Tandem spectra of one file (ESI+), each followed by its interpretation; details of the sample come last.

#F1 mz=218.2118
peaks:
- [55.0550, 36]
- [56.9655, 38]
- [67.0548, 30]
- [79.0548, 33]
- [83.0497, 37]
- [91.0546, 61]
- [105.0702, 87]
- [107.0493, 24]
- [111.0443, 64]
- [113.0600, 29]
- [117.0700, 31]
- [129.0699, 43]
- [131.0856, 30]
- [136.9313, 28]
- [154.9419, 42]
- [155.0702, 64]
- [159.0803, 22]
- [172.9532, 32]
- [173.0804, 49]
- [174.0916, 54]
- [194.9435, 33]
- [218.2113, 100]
Composition C12H28NO2+; not identified further. This scan alone may not settle the call. Observed at 143 s.

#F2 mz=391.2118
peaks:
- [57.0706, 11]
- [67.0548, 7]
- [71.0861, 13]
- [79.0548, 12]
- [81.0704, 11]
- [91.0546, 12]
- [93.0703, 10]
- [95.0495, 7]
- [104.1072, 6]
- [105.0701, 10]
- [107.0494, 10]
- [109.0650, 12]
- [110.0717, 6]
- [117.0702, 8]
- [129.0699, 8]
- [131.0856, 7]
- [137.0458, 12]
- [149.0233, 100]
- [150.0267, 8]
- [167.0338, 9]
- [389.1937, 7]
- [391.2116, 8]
Composition C22H31O6+; not identified further. This scan alone may not settle the call. Confidence 0.96. Observed at 143 s.
Annotated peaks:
57.0706 C4H9+
67.0548 C5H7+
71.0861 C5H11+
79.0548 C6H7+
81.0704 C6H9+
91.0546 C7H7+
93.0703 C7H9+
95.0495 C6H7O+
105.0701 C8H9+
107.0494 C7H7O+
109.0650 C7H9O+
117.0702 C9H9+
129.0699 C10H9+
131.0856 C10H11+
137.0458 C4H9O5+
149.0233 C8H5O3+
167.0338 C8H7O4+
391.2116 C22H31O6+ (precursor)

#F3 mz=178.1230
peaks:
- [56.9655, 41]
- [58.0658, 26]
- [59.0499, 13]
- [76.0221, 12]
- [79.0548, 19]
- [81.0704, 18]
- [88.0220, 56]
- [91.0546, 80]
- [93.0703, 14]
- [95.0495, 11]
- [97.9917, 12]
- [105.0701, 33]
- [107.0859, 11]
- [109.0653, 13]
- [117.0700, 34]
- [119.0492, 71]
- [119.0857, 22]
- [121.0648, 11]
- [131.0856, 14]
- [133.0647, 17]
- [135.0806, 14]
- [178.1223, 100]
Best ion formula, uncertain: C11H16NO+. Confidence 0.84. Observed at 143 s.
Annotated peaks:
58.0658 C3H8N+ loss of C8H8O
59.0499 C3H7O+ loss of C8H9N
79.0548 C6H7+ loss of C5H9NO
81.0704 C6H9+ loss of C5H7NO
91.0546 C7H7+ loss of C4H9NO
93.0703 C7H9+ loss of C4H7NO
95.0495 C6H7O+ loss of C5H9N
105.0701 C8H9+ loss of C3H7NO
107.0859 C8H11+ loss of C3H5NO
109.0653 C7H9O+ loss of C4H7N
117.0700 C9H9+ loss of C2H7NO
119.0492 C8H7O+ loss of C3H9N
119.0857 C9H11+ loss of C2H5NO
121.0648 C8H9O+ loss of C3H7N
131.0856 C10H11+ loss of CH5NO
133.0647 C9H9O+ loss of C2H7N
135.0806 C9H11O+ loss of C2H5N
178.1223 C11H16NO+ (precursor)
Chance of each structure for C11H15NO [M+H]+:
Phenmetrazine, CC1NCCOC1c1ccccc1 0.11
CC1CCC12NCCc1occc12 0.04
not listed 0.85

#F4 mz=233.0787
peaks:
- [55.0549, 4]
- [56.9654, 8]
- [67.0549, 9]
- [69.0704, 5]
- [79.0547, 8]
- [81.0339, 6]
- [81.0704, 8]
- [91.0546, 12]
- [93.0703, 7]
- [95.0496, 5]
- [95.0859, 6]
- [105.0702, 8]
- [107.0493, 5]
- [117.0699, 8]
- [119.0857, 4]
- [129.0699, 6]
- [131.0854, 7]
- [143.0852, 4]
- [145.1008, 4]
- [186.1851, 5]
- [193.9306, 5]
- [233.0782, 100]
Best ion formula, uncertain: C11H14NaO4+. This scan alone may not settle the call. Confidence 0.82. Observed at 144 s.
Annotated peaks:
55.0549 C4H7+ loss of C7H7NaO4
67.0549 C5H7+ loss of C6H7NaO4
69.0704 C5H9+ loss of C6H5NaO4
79.0547 C6H7+ loss of C5H7NaO4
81.0339 C5H5O+ loss of C6H9NaO3
81.0704 C6H9+ loss of C5H5NaO4
91.0546 C7H7+ loss of C4H7NaO4
93.0703 C7H9+ loss of C4H5NaO4
95.0496 C6H7O+ loss of C5H7NaO3
95.0859 C7H11+ loss of C4H3NaO4
105.0702 C8H9+ loss of C3H5NaO4
107.0493 C7H7O+ loss of C4H7NaO3
117.0699 C9H9+ loss of C2H5NaO4
119.0857 C9H11+ loss of C2H3NaO4
129.0699 C10H9+ loss of CH5NaO4
131.0854 C10H11+ loss of CH3NaO4
233.0782 C11H14NaO4+ (precursor)
Chance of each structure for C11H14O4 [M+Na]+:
Dimethyl carbate, COC(=O)C1C2C=CC(C2)C1C(=O)OC 0.18
not listed 0.82

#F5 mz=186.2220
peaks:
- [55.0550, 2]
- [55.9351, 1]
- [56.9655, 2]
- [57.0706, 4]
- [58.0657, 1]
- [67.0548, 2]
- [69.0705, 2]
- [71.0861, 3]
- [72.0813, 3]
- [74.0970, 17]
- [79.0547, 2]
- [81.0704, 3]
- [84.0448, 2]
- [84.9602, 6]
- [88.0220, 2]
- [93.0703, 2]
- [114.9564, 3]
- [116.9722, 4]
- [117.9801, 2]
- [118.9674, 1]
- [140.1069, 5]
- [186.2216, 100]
Best ion formula, uncertain: C12H28N+. Observed at 147 s.

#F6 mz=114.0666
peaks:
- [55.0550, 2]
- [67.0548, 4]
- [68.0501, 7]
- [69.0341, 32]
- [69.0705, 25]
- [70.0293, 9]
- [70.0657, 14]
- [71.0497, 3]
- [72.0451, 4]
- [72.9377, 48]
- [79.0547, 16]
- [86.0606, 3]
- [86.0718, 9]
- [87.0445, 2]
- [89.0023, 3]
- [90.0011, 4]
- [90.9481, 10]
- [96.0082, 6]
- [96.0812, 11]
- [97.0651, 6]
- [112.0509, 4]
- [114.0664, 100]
Composition C4H8N3O+; not identified further. This scan alone may not settle the call. Observed at 143 s.

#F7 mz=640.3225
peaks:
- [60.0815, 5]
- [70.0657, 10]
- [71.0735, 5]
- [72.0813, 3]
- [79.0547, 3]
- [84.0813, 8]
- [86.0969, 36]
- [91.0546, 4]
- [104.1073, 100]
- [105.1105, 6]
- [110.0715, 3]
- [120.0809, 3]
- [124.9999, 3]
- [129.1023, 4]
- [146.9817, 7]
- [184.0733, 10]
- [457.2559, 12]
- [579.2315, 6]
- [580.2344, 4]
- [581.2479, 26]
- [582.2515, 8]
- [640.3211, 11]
Best ion formula, uncertain: C30H52NNaO10P+. This ion alone may not settle the call. Confidence 0.69. Observed at 148 s.
Annotated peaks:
60.0815 C3H10N+
70.0657 C4H8N+
84.0813 C5H10N+
86.0969 C5H12N+
91.0546 C7H7+
104.1073 C5H14NO+
146.9817 C2H5NaO4P+
581.2479 C27H43NaO10P+ loss of C3H9N
640.3211 C30H52NNaO10P+ (precursor)

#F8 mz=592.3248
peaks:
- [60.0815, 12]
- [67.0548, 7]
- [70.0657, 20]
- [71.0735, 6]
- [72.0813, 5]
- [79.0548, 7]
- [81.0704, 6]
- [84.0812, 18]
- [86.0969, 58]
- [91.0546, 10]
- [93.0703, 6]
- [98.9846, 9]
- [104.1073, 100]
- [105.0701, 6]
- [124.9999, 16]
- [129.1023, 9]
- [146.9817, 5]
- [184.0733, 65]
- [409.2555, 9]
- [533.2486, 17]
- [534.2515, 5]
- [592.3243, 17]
Tentatively 2-(prostaglandin H2)-glycero-3-phosphocholine, CCCCCC(O)C=CC1C2CC(OO2)C1CC=CCCCC(=O)OC(CO)COP(=O)([O-])OCC[N+](C)(C)C or a related isomer (C28H50NO10P, [M+H]+). Likely class: Fatty Acyls. Confidence 0.51. Observed at 145 s.
Annotated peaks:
60.0815 C3H10N+
67.0548 C5H7+
70.0657 C4H8N+
72.0813 C4H10N+
79.0548 C6H7+
81.0704 C6H9+
84.0812 C5H10N+
86.0969 C5H12N+
91.0546 C7H7+
93.0703 C7H9+
98.9846 H4O4P+
104.1073 C5H14NO+
105.0701 C8H9+
124.9999 C2H6O4P+
184.0733 C5H15NO4P+
592.3243 C28H51NO10P+ (precursor)
Chance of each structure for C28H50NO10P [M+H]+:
2-(prostaglandin H2)-glycero-3-phosphocholine, CCCCCC(O)C=CC1C2CC(OO2)C1CC=CCCCC(=O)OC(CO)COP(=O)([O-])OCC[N+](C)(C)C 0.16
2-(prostaglandin E2)-glycero-3-phosphocholine, CCCCCC(O)C=CC1C(O)CC(=O)C1CC=CCCCC(=O)OC(CO)COP(=O)([O-])OCC[N+](C)(C)C 0.12
not listed 0.72

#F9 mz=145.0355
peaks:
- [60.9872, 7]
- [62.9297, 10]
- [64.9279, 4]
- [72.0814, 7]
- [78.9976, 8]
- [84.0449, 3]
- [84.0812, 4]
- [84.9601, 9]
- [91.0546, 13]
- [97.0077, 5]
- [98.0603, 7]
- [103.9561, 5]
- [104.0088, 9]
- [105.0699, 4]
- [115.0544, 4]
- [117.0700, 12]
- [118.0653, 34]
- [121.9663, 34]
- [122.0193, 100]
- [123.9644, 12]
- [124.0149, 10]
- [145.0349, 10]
No confident match or formula. Observed at 145 s.

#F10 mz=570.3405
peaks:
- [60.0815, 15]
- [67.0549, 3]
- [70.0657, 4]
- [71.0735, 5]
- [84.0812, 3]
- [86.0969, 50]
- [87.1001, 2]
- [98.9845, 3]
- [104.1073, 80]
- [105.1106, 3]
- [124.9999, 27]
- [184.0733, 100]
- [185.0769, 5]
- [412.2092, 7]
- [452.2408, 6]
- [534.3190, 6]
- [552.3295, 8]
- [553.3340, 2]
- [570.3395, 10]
A weak lead: LPC 18:1;O3, C26H52NO10P, [M+H]+. This scan alone may not settle the call. Confidence 0.88. Observed at 143 s.
Annotated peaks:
60.0815 C3H10N+
86.0969 C5H12N+
104.1073 C5H14NO+
124.9999 C2H6O4P+
184.0733 C5H15NO4P+
412.2092 C17H35NO8P+ loss of C9H18O2
452.2408 C20H39NO8P+ loss of C6H14O2
534.3190 C26H49NO8P+ loss of 2 H2O
552.3295 C26H51NO9P+ loss of H2O
570.3395 C26H53NO10P+ (precursor)

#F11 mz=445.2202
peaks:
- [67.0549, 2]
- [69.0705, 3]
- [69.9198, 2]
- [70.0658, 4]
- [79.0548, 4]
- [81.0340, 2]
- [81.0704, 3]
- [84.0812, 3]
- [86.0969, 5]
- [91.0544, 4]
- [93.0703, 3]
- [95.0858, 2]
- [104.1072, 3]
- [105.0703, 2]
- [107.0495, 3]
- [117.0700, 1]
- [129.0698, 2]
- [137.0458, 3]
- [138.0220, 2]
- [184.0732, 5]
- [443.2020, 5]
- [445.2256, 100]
By mass alone: 129.0698 C10H9+, 117.0700 C9H9+, 107.0495 C7H7O+, 105.0703 C8H9+, 104.1072 C5H14NO+, 95.0858 C7H11+, 93.0703 C7H9+, 91.0544 C7H7+, 86.0969 C5H12N+, 84.0812 C5H10N+, 81.0704 C6H9+, 81.0340 C5H5O+, 79.0548 C6H7+, 70.0658 C4H8N+, 69.0705 C5H9+, 67.0549 C5H7+. Observed at 147 s.

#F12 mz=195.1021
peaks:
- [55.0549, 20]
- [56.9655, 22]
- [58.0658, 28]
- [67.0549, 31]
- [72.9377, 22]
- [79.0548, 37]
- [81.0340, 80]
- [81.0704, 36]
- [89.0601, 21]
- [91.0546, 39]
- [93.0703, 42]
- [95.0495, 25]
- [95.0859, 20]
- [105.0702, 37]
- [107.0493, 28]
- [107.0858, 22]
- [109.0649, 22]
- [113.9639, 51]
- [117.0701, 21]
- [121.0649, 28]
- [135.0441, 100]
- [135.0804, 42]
Ion C11H15O3+, likely [M+H]+ of C11H14O3; structure open. Confidence 0.83. Observed at 144 s.
Annotated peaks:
55.0549 C4H7+ loss of C7H8O3
67.0549 C5H7+ loss of C6H8O3
79.0548 C6H7+ loss of C5H8O3
81.0340 C5H5O+ loss of C6H10O2
81.0704 C6H9+ loss of C5H6O3
91.0546 C7H7+ loss of C4H8O3
93.0703 C7H9+ loss of C4H6O3
95.0495 C6H7O+ loss of C5H8O2
95.0859 C7H11+ loss of C4H4O3
105.0702 C8H9+ loss of C3H6O3
107.0493 C7H7O+ loss of C4H8O2
107.0858 C8H11+ loss of C3H4O3
109.0649 C7H9O+ loss of C4H6O2
117.0701 C9H9+ loss of C2H6O3
121.0649 C8H9O+ loss of C3H6O2
135.0441 C8H7O2+ loss of C3H8O
135.0804 C9H11O+ loss of C2H4O2

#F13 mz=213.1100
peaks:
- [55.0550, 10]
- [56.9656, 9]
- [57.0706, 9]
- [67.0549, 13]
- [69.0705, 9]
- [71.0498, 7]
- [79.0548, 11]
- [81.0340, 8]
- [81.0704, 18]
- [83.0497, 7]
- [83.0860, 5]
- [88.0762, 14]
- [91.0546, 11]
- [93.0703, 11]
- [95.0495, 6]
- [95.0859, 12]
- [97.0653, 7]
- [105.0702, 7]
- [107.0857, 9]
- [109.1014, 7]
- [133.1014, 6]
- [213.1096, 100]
By mass alone: 88.0762 C4H10NO+, 83.0860 C6H11+, 71.0498 C4H7O+, 69.0705 C5H9+, 57.0706 C4H9+, 55.0550 C4H7+. Observed at 146 s.

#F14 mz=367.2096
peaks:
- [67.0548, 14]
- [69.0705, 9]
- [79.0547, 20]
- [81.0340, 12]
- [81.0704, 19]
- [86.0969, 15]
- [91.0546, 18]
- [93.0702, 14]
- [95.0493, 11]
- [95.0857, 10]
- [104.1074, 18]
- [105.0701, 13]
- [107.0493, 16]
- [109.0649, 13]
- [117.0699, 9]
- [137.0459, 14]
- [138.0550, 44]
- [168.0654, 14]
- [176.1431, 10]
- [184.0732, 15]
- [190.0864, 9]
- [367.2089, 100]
By mass alone: 117.0699 C9H9+, 105.0701 C8H9+, 104.1074 C5H14NO+, 95.0857 C7H11+, 93.0702 C7H9+, 91.0546 C7H7+, 86.0969 C5H12N+, 81.0704 C6H9+, 81.0340 C5H5O+, 79.0547 C6H7+, 69.0705 C5H9+, 67.0548 C5H7+. Observed at 145 s.

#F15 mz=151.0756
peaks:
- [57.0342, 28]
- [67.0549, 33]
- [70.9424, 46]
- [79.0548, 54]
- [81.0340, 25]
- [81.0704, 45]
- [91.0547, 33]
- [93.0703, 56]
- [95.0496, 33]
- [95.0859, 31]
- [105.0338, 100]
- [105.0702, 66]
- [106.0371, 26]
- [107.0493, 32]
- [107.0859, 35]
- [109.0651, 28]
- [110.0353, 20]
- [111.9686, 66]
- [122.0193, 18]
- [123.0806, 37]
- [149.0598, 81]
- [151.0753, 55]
Ion C9H11O2+, likely [M+H]+ of C9H10O2; structure open. Confidence 0.71. Observed at 144 s.
Annotated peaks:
57.0342 C3H5O+ loss of C6H6O
67.0549 C5H7+ loss of C4H4O2
79.0548 C6H7+ loss of C3H4O2
81.0340 C5H5O+ loss of C4H6O
81.0704 C6H9+ loss of C3H2O2
91.0547 C7H7+ loss of C2H4O2
93.0703 C7H9+ loss of C2H2O2
95.0496 C6H7O+ loss of C3H4O
95.0859 C7H11+ loss of C2O2
105.0338 C7H5O+ loss of C2H6O
105.0702 C8H9+ loss of CH2O2
107.0493 C7H7O+ loss of C2H4O
107.0859 C8H11+ loss of CO2
109.0651 C7H9O+ loss of C2H2O
123.0806 C8H11O+ loss of CO
151.0753 C9H11O2+ (precursor)
Chance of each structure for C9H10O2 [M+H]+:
Hydrocinnamic acid, O=C(O)CCc1ccccc1 0.06
nona-2,4,6-trienedial, O=CC=CC=CC=CCC=O 0.05
2-hydroxy-1-phenyl-1-propanone, CC(O)C(=O)c1ccccc1 0.04
not listed 0.85

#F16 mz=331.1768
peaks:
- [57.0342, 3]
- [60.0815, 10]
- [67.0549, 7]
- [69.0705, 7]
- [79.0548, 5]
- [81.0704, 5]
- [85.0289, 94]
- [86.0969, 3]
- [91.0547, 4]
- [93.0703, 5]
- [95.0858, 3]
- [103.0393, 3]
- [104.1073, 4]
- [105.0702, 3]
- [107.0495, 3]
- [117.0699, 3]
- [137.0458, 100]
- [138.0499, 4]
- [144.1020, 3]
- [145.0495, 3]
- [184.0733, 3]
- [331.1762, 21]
Formula candidates: C17H23N4O3+ (score 0.13, explains 90%). By mass alone: 85.0289 C4H5O2+, 79.0548 C6H7+, 69.0705 C5H9+, 67.0549 C5H7+, 60.0815 C3H10N+. Observed at 147 s.

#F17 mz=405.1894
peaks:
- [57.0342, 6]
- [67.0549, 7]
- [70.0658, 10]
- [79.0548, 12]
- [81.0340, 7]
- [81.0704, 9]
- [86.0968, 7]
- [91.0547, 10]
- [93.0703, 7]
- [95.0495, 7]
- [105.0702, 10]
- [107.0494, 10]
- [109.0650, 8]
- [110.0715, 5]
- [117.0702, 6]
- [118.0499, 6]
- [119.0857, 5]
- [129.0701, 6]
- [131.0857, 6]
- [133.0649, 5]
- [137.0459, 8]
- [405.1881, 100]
By mass alone: 131.0857 C10H11+, 129.0701 C10H9+, 119.0857 C9H11+, 118.0499 C4H8NO3+, 117.0702 C9H9+, 110.0715 C5H8N3+, 109.0650 C7H9O+, 107.0494 C7H7O+, 105.0702 C8H9+, 95.0495 C6H7O+, 93.0703 C7H9+, 91.0547 C7H7+, 86.0968 C5H12N+, 81.0704 C6H9+, 81.0340 C5H5O+, 79.0548 C6H7+, 70.0658 C4H8N+, 67.0549 C5H7+, 57.0342 C3H5O+. Observed at 145 s.

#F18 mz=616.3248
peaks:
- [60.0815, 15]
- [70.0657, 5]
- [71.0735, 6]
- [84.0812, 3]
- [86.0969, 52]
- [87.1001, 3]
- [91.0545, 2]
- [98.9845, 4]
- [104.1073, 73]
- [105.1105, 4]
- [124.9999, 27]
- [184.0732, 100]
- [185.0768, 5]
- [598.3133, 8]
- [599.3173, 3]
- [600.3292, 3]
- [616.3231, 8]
A weak lead: LPC 22:6;O3, C30H50NO10P, [M+H]+. Confidence 0.67. Observed at 145 s.
Annotated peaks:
60.0815 C3H10N+
70.0657 C4H8N+
86.0969 C5H12N+
104.1073 C5H14NO+
124.9999 C2H6O4P+
184.0732 C5H15NO4P+
598.3133 C30H49NO9P+ loss of H2O
616.3231 C30H51NO10P+ (precursor)

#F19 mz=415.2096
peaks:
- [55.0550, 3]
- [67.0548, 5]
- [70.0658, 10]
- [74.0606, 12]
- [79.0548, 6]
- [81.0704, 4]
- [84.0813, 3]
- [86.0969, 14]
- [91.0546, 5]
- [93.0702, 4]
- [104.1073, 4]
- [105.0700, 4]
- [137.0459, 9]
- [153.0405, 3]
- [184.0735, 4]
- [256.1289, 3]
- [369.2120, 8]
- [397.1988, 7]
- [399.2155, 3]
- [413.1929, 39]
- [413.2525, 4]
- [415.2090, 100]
By mass alone: 105.0700 C8H9+, 104.1073 C5H14NO+, 93.0702 C7H9+, 91.0546 C7H7+, 86.0969 C5H12N+, 84.0813 C5H10N+, 81.0704 C6H9+, 79.0548 C6H7+, 74.0606 C3H8NO+, 70.0658 C4H8N+, 67.0548 C5H7+, 55.0550 C4H7+. Observed at 147 s.

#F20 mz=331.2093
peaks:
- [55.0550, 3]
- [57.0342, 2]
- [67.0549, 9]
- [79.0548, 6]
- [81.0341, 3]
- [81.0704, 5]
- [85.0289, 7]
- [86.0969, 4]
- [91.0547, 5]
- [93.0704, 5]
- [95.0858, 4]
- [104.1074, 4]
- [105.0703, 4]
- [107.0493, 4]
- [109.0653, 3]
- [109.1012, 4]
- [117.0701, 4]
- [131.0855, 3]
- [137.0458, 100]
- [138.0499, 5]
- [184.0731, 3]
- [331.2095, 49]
Tentatively PPG (5), CC(O)COC(C)COC(C)COC(C)COC(C)CO or a related isomer (C15H32O6, [M+Na]+). This ion alone may not settle the call. Confidence 0.55. Observed at 144 s.
Annotated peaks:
67.0549 C5H7+
79.0548 C6H7+
81.0704 C6H9+
85.0289 C4H5O2+
91.0547 C7H7+
93.0704 C7H9+
95.0858 C7H11+
105.0703 C8H9+
137.0458 C4H9O5+ loss of C11H23NaO
331.2095 C15H32NaO6+ (precursor)

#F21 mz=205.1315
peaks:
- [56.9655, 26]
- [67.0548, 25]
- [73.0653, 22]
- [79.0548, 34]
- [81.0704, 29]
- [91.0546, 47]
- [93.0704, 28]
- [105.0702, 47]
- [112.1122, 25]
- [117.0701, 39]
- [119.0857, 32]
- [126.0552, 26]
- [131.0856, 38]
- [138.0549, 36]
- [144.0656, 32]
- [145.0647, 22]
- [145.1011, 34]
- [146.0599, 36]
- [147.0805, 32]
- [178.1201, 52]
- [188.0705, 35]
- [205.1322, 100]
Best ion formula, uncertain: C10H18N2NaO+. This scan alone may not settle the call. Confidence 0.88. Observed at 147 s.
Annotated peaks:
67.0548 C5H7+ loss of C5H11N2NaO
73.0653 C4H9O+ loss of C6H9N2Na
79.0548 C6H7+ loss of C4H11N2NaO
81.0704 C6H9+ loss of C4H9N2NaO
91.0546 C7H7+ loss of C3H11N2NaO
93.0704 C7H9+ loss of C3H9N2NaO
105.0702 C8H9+ loss of C2H9N2NaO
112.1122 C7H14N+ loss of C3H4NNaO
117.0701 C9H9+ loss of CH9N2NaO
119.0857 C9H11+ loss of CH7N2NaO
131.0856 C10H11+ loss of H7N2NaO
178.1201 C9H17NNaO+ loss of HCN
205.1322 C10H18N2NaO+ (precursor)

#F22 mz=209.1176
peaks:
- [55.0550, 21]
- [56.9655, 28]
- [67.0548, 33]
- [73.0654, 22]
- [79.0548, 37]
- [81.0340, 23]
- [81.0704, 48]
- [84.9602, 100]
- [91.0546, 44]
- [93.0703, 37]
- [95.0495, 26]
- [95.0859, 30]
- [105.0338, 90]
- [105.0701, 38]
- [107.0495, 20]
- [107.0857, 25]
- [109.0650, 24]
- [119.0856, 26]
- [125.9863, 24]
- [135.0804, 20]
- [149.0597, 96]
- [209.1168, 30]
Best ion formula, uncertain: C12H17O3+. Confidence 0.70. Observed at 144 s.
Annotated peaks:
55.0550 C4H7+ loss of C8H10O3
67.0548 C5H7+ loss of C7H10O3
73.0654 C4H9O+ loss of C8H8O2
79.0548 C6H7+ loss of C6H10O3
81.0340 C5H5O+ loss of C7H12O2
81.0704 C6H9+ loss of C6H8O3
91.0546 C7H7+ loss of C5H10O3
93.0703 C7H9+ loss of C5H8O3
95.0495 C6H7O+ loss of C6H10O2
95.0859 C7H11+ loss of C5H6O3
105.0338 C7H5O+ loss of C5H12O2
105.0701 C8H9+ loss of C4H8O3
107.0495 C7H7O+ loss of C5H10O2
107.0857 C8H11+ loss of C4H6O3
109.0650 C7H9O+ loss of C5H8O2
119.0856 C9H11+ loss of C3H6O3
135.0804 C9H11O+ loss of C3H6O2
149.0597 C9H9O2+ loss of C3H8O
209.1168 C12H17O3+ (precursor)

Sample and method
Species: Mus musculus
Mass spectrometer: Q Exactive
Method: C8 column, positive mode, Q Exactive
Material: heart slices
Extract: methanol-water (1:1)
Latitude and longitude as deposited: 35.19 N, 97.44 W
Study: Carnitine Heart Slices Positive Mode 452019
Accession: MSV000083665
